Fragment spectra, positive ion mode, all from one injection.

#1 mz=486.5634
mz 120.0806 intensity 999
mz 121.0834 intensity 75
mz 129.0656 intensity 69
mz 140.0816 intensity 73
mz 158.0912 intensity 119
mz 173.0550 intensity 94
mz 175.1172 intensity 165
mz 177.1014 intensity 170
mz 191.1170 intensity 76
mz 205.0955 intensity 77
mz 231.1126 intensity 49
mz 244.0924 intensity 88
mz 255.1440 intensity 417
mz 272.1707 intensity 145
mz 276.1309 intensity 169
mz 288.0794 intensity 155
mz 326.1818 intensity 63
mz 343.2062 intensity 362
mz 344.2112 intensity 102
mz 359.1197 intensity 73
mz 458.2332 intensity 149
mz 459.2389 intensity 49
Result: Low-mass fragments fit 158.0912 C6H12N3O2+. tR 152 s.

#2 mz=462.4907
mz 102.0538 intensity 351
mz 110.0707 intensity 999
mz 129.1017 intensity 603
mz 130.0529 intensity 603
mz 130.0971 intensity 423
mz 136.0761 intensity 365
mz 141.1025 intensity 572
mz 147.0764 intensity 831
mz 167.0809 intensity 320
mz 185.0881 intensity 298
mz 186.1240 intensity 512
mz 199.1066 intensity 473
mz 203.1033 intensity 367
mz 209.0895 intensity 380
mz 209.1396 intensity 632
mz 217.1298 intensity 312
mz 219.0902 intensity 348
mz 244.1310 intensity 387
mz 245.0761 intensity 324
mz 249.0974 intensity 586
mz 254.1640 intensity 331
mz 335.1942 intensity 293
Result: Low-mass fragments fit 141.1025 C7H13N2O+, 136.0761 C8H10NO+, 102.0538 C4H8NO2+. tR 153 s.

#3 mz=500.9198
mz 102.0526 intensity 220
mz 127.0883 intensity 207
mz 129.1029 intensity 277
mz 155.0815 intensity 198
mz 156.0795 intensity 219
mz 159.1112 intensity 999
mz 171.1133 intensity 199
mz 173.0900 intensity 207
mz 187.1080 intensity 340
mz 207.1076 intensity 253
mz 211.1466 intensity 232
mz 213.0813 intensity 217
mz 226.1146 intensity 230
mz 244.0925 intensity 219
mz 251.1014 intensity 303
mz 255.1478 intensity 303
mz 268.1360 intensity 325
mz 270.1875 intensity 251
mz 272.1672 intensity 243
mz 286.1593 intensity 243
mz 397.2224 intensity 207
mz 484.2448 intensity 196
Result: Low-mass fragments fit 156.0795 C11H10N+. tR 162 s.

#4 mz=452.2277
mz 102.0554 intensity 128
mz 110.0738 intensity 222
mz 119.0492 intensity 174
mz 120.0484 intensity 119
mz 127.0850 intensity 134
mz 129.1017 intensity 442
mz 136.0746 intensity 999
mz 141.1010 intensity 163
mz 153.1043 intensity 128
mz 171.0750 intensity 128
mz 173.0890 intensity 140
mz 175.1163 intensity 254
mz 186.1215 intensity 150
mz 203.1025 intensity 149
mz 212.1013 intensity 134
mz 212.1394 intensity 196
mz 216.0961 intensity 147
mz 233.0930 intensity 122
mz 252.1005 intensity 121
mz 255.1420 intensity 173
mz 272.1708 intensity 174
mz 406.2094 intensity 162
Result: Low-mass fragments fit 102.0554 C4H8NO2+. tR 163 s.

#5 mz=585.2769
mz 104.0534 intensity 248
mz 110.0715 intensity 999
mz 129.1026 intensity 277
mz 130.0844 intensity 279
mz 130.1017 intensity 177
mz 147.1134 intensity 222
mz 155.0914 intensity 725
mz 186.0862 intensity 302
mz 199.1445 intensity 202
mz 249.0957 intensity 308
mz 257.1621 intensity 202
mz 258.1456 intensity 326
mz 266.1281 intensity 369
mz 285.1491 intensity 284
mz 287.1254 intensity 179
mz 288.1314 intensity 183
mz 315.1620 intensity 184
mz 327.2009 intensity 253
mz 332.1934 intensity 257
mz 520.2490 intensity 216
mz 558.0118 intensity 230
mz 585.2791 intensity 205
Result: Low-mass fragments fit 155.0914 C6H11N4O+. Formula candidates: C29H42N2NaO9+, score 0.10. tR 165 s.

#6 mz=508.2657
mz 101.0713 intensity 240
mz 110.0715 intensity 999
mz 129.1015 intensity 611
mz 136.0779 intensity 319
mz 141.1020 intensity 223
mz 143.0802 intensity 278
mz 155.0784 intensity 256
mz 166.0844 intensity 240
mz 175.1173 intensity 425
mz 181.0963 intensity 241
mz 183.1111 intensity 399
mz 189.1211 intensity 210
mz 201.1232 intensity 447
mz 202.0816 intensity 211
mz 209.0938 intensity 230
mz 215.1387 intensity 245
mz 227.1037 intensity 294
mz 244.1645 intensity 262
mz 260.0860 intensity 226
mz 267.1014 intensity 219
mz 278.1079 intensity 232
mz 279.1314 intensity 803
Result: Low-mass fragments fit 141.1020 C7H13N2O+, 101.0713 C4H9N2O+. tR 180 s.

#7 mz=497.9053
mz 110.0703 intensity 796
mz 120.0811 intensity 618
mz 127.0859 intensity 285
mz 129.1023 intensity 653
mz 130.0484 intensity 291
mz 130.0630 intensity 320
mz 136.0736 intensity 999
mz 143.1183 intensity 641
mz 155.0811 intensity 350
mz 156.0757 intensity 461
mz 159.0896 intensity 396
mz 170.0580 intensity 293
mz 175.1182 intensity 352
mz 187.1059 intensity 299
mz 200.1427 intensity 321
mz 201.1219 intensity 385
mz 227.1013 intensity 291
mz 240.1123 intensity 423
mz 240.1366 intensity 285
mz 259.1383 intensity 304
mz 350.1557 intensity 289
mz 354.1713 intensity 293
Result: Low-mass fragments fit 156.0757 C6H10N3O2+, 143.1183 C7H15N2O+, 110.0703 C5H8N3+. tR 183 s.

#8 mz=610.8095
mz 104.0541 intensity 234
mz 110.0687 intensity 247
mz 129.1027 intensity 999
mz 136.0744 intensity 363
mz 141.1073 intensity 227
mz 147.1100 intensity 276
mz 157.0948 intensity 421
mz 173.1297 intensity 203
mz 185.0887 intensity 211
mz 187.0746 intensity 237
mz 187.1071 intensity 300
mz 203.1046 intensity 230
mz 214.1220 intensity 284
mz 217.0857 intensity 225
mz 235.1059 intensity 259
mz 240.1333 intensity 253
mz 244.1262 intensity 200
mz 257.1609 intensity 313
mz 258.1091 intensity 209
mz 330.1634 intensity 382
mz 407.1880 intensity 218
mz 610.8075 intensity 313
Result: No confident match or formula. tR 188 s.

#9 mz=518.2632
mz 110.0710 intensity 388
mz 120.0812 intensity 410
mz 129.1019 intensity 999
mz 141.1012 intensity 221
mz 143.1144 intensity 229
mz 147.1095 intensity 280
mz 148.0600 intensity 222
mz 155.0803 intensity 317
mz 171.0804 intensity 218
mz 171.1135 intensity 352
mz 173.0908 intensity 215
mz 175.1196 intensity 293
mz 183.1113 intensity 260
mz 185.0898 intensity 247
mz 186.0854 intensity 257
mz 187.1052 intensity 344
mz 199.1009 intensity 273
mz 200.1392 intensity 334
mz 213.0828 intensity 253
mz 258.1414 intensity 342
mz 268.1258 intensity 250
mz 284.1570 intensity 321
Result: Low-mass fragments fit 173.0908 C7H13N2O3+. tR 189 s.

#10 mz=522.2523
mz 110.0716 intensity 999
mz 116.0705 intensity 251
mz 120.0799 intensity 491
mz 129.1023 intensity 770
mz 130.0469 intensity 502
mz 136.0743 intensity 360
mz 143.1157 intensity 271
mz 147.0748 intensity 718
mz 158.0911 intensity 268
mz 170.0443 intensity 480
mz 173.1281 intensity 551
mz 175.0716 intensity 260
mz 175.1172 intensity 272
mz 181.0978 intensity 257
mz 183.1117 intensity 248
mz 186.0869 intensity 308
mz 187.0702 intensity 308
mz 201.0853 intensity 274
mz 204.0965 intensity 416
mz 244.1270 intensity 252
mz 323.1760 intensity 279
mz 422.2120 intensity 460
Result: Low-mass fragments fit 158.0911 C6H12N3O2+, 147.0748 C5H11N2O3+, 116.0705 C5H10NO2+. tR 196 s.

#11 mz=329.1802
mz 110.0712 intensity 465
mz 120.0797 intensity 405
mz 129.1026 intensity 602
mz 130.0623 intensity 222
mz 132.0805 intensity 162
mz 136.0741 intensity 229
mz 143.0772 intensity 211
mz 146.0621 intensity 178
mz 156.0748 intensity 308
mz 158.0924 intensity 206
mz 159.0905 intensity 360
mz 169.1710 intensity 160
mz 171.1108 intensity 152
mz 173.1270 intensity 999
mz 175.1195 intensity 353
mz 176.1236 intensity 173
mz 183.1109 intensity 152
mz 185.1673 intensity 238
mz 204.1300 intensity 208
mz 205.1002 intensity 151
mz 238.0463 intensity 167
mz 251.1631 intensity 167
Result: Low-mass fragments fit 159.0905 C10H11N2+, 132.0805 C9H10N+. tR 200 s.

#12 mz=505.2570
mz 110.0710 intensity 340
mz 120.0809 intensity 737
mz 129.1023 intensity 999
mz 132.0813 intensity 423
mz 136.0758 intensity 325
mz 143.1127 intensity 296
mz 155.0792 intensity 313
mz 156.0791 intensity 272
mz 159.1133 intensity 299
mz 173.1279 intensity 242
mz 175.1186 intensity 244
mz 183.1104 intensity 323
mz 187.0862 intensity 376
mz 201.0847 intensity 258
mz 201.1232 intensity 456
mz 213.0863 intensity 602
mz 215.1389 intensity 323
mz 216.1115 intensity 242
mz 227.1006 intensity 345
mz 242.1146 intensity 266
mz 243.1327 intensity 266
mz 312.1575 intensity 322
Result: Low-mass fragments fit 136.0758 C8H10NO+, 132.0813 C9H10N+. tR 206 s.

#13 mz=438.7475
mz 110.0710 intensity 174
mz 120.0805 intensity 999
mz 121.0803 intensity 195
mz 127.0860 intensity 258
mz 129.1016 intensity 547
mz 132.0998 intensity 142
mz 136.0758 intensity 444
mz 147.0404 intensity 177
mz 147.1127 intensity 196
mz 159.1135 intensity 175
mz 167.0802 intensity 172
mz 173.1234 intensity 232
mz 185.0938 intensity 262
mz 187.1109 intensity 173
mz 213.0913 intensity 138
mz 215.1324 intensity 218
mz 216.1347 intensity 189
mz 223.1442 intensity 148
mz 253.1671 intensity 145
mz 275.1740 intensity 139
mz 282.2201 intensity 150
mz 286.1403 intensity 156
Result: Low-mass fragments fit 136.0758 C8H10NO+. tR 217 s.

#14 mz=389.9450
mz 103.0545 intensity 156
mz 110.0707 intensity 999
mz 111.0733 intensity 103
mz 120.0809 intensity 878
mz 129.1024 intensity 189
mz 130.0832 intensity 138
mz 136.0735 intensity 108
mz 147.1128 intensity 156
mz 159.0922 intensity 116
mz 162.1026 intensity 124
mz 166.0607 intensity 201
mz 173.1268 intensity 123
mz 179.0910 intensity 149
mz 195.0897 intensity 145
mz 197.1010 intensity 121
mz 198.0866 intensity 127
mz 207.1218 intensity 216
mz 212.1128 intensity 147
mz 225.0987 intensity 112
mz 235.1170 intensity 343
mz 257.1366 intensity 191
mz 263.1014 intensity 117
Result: Low-mass fragments fit 103.0545 C8H7+. tR 221 s.

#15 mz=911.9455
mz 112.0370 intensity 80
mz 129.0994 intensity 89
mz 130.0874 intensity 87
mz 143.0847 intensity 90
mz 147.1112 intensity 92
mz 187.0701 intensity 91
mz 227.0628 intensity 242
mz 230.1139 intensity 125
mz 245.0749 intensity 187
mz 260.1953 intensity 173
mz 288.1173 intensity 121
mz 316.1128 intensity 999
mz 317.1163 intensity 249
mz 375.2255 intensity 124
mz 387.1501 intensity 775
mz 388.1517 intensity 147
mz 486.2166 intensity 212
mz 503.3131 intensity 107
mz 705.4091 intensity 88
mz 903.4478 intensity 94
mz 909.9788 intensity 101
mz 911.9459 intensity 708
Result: Low-mass fragments fit 147.1112 C6H15N2O2+, 143.0847 C11H11+. tR 226 s.

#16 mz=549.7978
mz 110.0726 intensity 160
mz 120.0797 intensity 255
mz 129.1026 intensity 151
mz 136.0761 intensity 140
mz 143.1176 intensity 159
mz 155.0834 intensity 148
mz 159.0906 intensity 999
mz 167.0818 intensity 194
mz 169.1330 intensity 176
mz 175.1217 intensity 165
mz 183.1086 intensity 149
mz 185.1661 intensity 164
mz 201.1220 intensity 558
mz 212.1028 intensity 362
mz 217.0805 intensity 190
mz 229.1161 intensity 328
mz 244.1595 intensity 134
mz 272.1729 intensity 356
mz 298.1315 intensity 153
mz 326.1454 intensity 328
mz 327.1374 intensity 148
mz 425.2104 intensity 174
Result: Low-mass fragments fit 159.0906 C10H11N2+, 136.0761 C8H10NO+. tR 237 s.

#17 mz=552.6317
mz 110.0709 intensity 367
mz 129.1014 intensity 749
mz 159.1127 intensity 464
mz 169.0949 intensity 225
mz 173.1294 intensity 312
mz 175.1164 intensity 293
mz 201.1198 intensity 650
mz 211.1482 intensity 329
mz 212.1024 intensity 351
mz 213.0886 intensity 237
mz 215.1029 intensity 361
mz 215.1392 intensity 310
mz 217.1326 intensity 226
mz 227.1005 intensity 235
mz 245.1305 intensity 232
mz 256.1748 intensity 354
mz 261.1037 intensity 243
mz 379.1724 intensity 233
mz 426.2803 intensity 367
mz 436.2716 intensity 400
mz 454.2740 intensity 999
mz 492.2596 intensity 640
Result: Unknown. tR 258 s.

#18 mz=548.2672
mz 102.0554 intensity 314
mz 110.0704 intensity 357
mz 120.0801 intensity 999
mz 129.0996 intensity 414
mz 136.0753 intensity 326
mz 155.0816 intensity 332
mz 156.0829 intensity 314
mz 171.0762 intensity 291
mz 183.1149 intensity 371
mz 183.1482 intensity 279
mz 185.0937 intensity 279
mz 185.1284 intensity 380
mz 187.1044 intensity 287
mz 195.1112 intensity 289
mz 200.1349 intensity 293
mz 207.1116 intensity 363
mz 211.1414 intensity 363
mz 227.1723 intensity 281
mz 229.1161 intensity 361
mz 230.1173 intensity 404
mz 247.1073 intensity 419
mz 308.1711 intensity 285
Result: Low-mass fragments fit 110.0704 C5H8N3+, 102.0554 C4H8NO2+. tR 261 s.

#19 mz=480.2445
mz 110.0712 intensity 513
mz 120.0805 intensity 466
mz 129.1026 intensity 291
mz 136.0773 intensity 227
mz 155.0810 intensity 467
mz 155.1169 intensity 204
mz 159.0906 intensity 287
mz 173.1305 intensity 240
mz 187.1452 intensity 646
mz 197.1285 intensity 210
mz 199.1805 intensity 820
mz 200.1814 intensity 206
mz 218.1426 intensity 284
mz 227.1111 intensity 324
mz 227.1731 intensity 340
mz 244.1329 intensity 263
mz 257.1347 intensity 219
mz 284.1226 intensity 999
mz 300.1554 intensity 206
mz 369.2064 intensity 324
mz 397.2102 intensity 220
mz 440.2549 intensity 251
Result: Low-mass fragments fit 159.0906 C10H11N2+. tR 263 s.

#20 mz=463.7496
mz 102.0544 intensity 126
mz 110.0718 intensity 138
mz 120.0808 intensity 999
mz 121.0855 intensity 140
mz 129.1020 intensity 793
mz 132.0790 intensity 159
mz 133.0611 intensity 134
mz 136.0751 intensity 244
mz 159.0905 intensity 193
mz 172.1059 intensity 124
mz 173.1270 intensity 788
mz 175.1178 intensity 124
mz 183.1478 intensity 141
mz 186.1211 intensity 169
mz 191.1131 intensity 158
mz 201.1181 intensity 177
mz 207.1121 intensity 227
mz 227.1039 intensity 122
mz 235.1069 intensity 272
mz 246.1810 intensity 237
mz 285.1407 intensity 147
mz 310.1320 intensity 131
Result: Low-mass fragments fit 159.0905 C10H11N2+, 102.0544 C4H8NO2+. tR 264 s.

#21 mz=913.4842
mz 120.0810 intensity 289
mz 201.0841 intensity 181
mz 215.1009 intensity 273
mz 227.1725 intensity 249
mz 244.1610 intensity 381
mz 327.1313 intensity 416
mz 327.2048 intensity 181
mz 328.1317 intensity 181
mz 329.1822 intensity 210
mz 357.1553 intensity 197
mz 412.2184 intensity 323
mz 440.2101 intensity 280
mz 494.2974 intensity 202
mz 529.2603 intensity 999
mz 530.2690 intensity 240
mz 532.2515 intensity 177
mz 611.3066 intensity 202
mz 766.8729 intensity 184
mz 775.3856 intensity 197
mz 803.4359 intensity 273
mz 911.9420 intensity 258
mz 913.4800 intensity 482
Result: Unassigned. tR 268 s.

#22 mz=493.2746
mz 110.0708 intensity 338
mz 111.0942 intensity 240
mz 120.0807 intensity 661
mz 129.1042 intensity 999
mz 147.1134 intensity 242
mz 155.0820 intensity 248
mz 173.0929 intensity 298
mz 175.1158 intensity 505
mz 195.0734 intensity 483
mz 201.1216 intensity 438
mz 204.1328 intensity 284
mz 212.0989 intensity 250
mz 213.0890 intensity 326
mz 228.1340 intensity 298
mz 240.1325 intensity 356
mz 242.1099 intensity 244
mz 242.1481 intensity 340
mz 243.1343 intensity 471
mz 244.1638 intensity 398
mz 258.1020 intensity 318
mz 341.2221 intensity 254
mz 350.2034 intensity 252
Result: No annotation. tR 269 s.

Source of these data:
Source: Mus musculus
Mass spectrometer: maXis
Preparation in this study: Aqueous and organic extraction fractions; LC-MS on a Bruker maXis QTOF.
Sample metadata: extract: aqueous
Project: Mouse dataset
Accession: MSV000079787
